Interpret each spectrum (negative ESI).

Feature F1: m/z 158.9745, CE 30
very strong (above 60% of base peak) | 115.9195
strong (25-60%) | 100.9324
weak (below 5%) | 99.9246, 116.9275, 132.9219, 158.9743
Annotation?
Reads as inorganic or metal-containing ion. Elutes at 6.6 min.

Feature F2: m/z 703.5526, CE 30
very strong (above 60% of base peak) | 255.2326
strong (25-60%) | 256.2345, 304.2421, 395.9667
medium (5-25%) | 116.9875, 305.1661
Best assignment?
Ion formula probably C43H75O7-. A better scan would help confirm this. Elutes at 6.6 min.

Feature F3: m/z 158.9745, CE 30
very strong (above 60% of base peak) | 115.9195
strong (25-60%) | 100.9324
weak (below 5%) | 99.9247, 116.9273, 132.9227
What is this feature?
Reads as inorganic or metal-containing ion. Elutes at 6.6 min.

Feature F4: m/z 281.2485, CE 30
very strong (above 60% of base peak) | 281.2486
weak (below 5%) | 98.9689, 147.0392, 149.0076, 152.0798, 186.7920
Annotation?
The ion is C18H33O2-. Possibly formed in the source. Elutes at 6.6 min.

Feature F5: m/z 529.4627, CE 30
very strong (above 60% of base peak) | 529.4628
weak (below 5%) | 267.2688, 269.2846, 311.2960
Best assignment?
Ion formula probably C35H61O3-. Likely class: Fatty Acyls. Elutes at 6.6 min.
Fragment ions: 267.2688 C18H35O-; 269.2846 C18H37O-; 311.2960 C20H39O2-; 529.4628 C35H61O3- (precursor)

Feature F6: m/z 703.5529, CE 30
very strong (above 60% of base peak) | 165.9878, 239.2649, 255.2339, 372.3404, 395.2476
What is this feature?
Ion formula probably C43H75O7-. A better scan would help confirm this. Elutes at 6.6 min.

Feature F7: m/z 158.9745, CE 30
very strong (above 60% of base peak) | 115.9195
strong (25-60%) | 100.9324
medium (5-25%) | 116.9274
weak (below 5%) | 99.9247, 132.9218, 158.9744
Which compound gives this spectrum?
Reads as inorganic or metal-containing ion. Elutes at 6.7 min.

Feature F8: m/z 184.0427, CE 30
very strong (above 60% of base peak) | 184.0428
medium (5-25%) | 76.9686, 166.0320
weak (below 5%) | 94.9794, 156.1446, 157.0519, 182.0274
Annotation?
Neutral losses: H2O to 166.0320. No formula scored well. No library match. Elutes at 6.7 min.

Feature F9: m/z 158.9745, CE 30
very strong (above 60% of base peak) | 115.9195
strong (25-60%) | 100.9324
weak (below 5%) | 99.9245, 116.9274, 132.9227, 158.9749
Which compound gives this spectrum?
Reads as inorganic or metal-containing ion. Elutes at 6.7 min.

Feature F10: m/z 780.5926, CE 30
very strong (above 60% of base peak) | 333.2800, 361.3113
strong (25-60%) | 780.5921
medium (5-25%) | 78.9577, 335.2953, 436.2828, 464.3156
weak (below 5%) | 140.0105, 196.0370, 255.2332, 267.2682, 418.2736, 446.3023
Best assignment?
A weak lead: PE O-40:4, C45H84NO7P, [M-H]-. Elutes at 6.7 min.
Fragment ions: 333.2800 C22H37O2-; 335.2953 C22H39O2-; 361.3113 C24H41O2-; 436.2828 C21H43NO6P-; 464.3156 C23H47NO6P-; 780.5921 C45H83NO7P- (precursor)

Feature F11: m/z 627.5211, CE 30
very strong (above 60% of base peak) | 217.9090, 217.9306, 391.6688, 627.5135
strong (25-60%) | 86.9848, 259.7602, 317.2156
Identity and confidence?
Reads as inorganic or metal-containing ion. Elutes at 6.7 min.

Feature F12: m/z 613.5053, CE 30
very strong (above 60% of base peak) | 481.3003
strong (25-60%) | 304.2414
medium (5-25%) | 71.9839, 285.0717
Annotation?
Ion formula probably C36H69O7-. Much of the strong signal is not assigned to this ion. Elutes at 6.7 min.

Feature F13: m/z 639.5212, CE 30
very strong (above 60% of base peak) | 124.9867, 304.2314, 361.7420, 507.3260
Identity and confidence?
Reads as inorganic or metal-containing ion. A better scan would help confirm this. Elutes at 6.7 min.

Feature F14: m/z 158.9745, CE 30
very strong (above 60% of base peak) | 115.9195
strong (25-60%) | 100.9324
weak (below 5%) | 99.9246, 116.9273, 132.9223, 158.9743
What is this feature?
Reads as inorganic or metal-containing ion. Elutes at 6.7 min.

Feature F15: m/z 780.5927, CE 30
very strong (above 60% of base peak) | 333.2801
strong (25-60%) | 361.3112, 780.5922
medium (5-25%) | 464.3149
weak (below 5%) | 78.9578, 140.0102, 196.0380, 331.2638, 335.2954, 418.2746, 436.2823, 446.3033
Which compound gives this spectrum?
A weak lead: PE O-40:4, C45H84NO7P, [M-H]-. Elutes at 6.7 min.
Fragment ions: 333.2801 C22H37O2-; 361.3112 C24H41O2-; 464.3149 C23H47NO6P-; 780.5922 C45H83NO7P- (precursor)

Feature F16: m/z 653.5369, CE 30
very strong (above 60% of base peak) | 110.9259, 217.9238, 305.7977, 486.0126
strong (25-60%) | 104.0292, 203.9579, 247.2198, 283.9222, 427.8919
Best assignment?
Reads as inorganic or metal-containing ion. Elutes at 6.7 min.

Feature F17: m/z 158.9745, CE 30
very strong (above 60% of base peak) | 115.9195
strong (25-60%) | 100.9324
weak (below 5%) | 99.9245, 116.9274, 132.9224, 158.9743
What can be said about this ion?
Reads as inorganic or metal-containing ion. Elutes at 6.8 min.

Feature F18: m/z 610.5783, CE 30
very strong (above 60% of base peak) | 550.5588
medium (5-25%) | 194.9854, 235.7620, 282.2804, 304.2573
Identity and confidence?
The ion is C38H76NO4-. Elutes at 6.8 min.

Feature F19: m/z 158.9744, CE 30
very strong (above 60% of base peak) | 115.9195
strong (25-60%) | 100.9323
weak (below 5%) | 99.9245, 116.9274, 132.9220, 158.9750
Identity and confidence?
Reads as inorganic or metal-containing ion. Elutes at 6.8 min.

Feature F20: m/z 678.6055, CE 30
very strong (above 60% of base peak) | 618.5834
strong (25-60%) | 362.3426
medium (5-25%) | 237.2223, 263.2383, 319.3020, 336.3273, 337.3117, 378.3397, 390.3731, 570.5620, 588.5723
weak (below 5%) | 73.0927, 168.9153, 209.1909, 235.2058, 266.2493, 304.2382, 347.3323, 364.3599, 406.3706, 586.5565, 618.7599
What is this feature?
A weak lead: Cer 40:2;O2, C40H77NO3, [M+CH3COO]-. Elutes at 6.8 min.
Fragment ions: 237.2223 C16H29O-; 263.2383 C18H31O-; 336.3273 C22H42NO-; 337.3117 C22H41O2-; 362.3426 C24H44NO-; 390.3731 C26H48NO-; 570.5620 C39H72NO-; 586.5565 C39H72NO2- (loss of C3H8O3); 588.5723 C39H74NO2- (loss of C3H6O3); 618.5834 C40H76NO3- (loss of C2H4O2)

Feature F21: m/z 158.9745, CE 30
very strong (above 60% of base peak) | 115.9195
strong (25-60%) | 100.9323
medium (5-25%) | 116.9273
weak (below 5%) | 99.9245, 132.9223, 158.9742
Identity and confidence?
Reads as inorganic or metal-containing ion. Elutes at 6.9 min.

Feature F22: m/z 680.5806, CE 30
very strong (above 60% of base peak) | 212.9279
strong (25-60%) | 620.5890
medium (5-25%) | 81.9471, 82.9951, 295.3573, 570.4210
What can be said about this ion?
Reads as inorganic or metal-containing ion. Elutes at 6.9 min.

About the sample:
Sample origin: Homo sapiens
Mass spectrometer: Thermo Q Exactive HF hybrid Orbitrap
Sample: treatment: fatty acid supplementation; time: 12 days; genotype: HADHA mutant; method: reversed phase C18, negative mode; mass range: lowmz; material: iPSC-derived cardiomyocytes
Study: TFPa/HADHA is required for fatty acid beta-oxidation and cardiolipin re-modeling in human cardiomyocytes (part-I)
